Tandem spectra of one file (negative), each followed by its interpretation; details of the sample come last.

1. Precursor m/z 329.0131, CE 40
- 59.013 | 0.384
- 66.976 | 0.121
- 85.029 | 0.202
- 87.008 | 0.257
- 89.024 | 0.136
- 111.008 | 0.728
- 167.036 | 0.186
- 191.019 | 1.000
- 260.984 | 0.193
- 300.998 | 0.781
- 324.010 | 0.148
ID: Unknown. The spectrum may be mixed. Eluted at 2.3 min.

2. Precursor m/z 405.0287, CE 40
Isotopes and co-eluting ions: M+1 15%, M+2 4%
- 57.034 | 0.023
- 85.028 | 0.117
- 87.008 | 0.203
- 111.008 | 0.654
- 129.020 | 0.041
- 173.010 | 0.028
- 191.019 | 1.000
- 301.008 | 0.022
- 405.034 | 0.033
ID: Unknown. Eluted at 2.3 min.

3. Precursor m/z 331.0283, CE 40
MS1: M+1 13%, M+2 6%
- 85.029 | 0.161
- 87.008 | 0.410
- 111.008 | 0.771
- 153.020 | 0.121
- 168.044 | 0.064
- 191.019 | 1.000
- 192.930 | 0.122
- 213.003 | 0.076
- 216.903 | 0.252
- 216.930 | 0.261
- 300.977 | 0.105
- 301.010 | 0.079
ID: No confident match or formula. Eluted at 2.3 min.

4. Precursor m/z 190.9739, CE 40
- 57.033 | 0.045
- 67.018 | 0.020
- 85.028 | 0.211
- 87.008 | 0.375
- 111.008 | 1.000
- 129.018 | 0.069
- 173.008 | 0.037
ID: Mass differences fit HPO3 to 111.008. The spectrum may be mixed. Eluted at 2.3 min.

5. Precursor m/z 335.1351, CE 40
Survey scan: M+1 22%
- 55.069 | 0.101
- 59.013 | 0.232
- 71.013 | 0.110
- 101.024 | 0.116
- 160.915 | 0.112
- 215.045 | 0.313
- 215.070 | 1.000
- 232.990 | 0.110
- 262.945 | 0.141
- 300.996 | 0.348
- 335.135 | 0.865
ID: No annotation. Eluted at 2.3 min.

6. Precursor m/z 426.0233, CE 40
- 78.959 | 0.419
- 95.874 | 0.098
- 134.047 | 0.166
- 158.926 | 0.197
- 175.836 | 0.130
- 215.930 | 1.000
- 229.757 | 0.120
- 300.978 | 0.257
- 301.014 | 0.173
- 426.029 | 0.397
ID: Ion formula probably C10H14N5O10P2-. Eluted at 2.3 min.

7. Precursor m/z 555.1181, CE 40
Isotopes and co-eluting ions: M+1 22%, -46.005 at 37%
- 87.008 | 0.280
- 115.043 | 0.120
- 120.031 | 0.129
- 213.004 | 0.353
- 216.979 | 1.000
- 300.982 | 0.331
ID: Not annotated. Eluted at 2.3 min.

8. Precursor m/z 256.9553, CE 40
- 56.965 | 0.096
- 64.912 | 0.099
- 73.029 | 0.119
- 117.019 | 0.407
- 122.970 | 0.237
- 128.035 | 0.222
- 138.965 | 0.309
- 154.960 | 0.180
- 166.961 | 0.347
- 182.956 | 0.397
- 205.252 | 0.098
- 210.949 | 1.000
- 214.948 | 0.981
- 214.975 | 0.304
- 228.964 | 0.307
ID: Reads as inorganic or metal-containing ion. The spectrum may be mixed. Eluted at 2.3 min.

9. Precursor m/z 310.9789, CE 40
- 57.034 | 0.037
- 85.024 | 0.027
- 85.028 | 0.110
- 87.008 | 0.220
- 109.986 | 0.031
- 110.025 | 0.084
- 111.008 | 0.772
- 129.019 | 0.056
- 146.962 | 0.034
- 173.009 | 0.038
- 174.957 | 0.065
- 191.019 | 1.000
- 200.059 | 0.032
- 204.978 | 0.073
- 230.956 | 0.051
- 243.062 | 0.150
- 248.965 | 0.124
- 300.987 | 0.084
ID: Tentative formulas, best first: C10H8BrN4O3-, score 0.10. The spectrum may be mixed. Eluted at 2.3 min.

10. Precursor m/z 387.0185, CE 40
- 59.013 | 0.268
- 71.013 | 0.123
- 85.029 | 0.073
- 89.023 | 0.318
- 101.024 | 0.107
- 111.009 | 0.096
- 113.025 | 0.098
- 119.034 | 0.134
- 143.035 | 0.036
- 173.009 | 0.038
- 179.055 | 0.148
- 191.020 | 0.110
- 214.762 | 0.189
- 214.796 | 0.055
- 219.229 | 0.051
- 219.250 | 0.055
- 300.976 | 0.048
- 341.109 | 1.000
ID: No annotation. The spectrum may be mixed. Eluted at 2.3 min.

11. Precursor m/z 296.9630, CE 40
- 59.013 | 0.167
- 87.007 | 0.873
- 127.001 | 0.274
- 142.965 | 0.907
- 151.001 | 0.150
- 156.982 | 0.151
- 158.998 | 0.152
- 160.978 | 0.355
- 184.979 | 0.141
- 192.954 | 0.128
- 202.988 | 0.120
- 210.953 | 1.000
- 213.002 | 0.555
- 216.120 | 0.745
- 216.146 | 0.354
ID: Reads as inorganic or metal-containing ion. The spectrum may be mixed. Eluted at 2.3 min.

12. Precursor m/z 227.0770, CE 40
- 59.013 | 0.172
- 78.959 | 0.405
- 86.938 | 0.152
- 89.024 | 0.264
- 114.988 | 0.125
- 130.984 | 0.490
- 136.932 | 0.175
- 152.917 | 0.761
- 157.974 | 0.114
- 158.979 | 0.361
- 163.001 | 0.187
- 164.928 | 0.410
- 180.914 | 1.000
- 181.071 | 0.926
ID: Composition C7H15O8-; not identified further. Some main peaks are unassigned, so the spectrum may be mixed. The spectrum may be mixed. Eluted at 2.3 min.

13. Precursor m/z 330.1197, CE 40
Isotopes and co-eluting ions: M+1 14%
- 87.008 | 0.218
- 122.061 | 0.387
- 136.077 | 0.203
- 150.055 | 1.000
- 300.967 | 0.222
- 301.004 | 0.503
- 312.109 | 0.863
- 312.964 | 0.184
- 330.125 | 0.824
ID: Mass differences fit C6H12O6 to 150.055. Eluted at 2.3 min.

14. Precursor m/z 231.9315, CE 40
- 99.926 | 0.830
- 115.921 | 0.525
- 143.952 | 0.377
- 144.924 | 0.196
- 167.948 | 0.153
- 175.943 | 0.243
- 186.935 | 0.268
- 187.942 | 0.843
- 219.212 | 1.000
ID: Reads as inorganic or metal-containing ion. Eluted at 2.3 min.

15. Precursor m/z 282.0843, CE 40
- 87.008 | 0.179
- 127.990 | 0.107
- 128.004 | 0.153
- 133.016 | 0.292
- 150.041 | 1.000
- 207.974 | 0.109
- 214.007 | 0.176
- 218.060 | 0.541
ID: Ion C10H12N5O5-, likely [M-H]- of C10H13N5O5; structure open. The spectrum may be mixed. Eluted at 2.3 min.
Annotated peaks: m/z 150.041 C5H4N5O-; m/z 87.008 C3H3O3-
Candidates for C10H13N5O5 [M-H]-, with the chance of each: Crotonoside, Nc1nc(O)nc2c1ncn2C1OC(CO)C(O)C1O: 0.20; Guanosine, Nc1nc2c(ncn2C2OC(CO)C(O)C2O)c(=O)[nH]1: 0.13; 9-pentofuranosyl-9H-purin-6-amine 1-oxide, N=c1c2ncn(C3OC(CO)C(O)C3O)c2ncn1O: 0.06; Nc1nc2c(ncn2CC2OC(O)C(O)C2O)c(=O)[nH]1: 0.03; not listed: 0.58

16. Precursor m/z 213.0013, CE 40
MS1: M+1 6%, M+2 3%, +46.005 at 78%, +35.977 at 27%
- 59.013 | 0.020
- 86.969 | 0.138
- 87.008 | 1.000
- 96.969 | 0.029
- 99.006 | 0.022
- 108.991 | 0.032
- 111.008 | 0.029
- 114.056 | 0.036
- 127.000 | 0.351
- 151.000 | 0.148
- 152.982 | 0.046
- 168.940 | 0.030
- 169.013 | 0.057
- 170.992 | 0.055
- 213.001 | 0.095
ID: Likely Citric acid, O=C(O)CC(O)(CC(=O)O)C(=O)O (C6H8O7, [M+Na-2H]-). Class: Carboxylic acids and derivatives. This ion alone may not settle the call. Eluted at 2.3 min.
Annotated peaks: m/z 213.001 precursor; m/z 151.000 C5H4NaO4- (loss of CH2O3); m/z 127.000 C3H4NaO4- (loss of C3H2O3); m/z 87.008 C3H3O3-; m/z 86.969 NaO4-

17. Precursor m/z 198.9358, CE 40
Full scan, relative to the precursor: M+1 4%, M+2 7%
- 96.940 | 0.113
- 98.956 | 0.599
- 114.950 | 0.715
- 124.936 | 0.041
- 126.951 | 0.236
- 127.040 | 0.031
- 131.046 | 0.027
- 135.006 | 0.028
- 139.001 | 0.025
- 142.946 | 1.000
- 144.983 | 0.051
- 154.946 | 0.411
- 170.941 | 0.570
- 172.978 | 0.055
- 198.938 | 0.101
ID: Reads as inorganic or metal-containing ion. Eluted at 2.3 min.

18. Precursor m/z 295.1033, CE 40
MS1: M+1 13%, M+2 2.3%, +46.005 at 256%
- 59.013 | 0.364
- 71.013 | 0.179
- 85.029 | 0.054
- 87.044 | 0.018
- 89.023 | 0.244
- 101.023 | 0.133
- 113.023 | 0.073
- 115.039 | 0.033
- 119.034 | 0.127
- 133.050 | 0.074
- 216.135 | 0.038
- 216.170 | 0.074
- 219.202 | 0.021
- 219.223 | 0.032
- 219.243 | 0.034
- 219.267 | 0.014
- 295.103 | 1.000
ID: Mass differences fit C6H10O5 to 133.050. Eluted at 2.3 min.

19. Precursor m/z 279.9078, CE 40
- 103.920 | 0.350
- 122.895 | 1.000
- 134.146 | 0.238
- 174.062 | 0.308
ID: Reads as inorganic or metal-containing ion. Eluted at 2.3 min.

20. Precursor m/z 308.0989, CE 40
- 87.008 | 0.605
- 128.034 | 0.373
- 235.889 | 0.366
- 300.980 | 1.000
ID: Composition C11H18NO9-; not identified further. Some main peaks are unassigned, so the spectrum may be mixed. Eluted at 2.3 min.

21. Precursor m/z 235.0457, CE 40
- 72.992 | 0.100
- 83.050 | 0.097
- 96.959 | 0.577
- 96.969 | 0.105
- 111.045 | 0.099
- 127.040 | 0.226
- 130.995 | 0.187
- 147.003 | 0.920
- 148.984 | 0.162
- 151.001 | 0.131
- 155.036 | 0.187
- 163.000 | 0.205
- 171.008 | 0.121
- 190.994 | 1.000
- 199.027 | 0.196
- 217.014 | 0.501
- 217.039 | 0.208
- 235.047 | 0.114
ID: Ion formula probably C8H11O8-. Some main peaks are unassigned, so the spectrum may be mixed. The spectrum may be mixed. Eluted at 2.3 min.

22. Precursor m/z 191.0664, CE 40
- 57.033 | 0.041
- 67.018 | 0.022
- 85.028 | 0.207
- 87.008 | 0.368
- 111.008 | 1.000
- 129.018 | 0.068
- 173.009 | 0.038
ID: Ion formula probably C6H11N2O5-. The spectrum may be mixed. Eluted at 2.3 min.
Annotated peaks: m/z 129.018 C5H5O4- (loss of CH6N2O); m/z 111.008 C5H3O3- (loss of CH8N2O2); m/z 87.008 C3H3O3-; m/z 85.028 C4H5O2-; m/z 57.033 C3H5O-

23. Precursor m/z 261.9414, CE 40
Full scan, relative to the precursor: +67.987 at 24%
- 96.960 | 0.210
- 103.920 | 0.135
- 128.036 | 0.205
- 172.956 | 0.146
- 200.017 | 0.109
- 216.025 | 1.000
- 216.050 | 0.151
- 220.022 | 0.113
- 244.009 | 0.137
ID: Reads as inorganic or metal-containing ion. A better scan would help confirm this. Eluted at 2.3 min.

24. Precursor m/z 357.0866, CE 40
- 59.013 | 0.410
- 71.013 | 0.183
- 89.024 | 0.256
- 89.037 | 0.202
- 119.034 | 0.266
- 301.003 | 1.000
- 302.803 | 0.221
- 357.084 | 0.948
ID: Ion formula probably C12H21O10S-. Eluted at 2.2 min.

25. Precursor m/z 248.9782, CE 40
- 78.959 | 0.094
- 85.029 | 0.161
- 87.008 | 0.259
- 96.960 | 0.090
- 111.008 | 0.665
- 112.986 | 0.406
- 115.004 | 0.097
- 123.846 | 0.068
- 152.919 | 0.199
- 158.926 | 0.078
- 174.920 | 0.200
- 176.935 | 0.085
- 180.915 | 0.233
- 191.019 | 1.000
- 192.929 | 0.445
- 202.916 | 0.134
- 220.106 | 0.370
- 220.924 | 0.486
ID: Reads as inorganic or metal-containing ion. A better scan would help confirm this. The spectrum may be mixed. Eluted at 2.3 min.

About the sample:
Species: Triticum aestivum
MS platform: Thermo Q Exactive HF-X Orbitrap
Study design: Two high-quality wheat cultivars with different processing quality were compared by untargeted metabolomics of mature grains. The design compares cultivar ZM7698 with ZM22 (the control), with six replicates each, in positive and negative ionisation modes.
Extract: 80% methanol
Material: grain
Strain: Zhoumai 22
Method: negative polarity, C18
This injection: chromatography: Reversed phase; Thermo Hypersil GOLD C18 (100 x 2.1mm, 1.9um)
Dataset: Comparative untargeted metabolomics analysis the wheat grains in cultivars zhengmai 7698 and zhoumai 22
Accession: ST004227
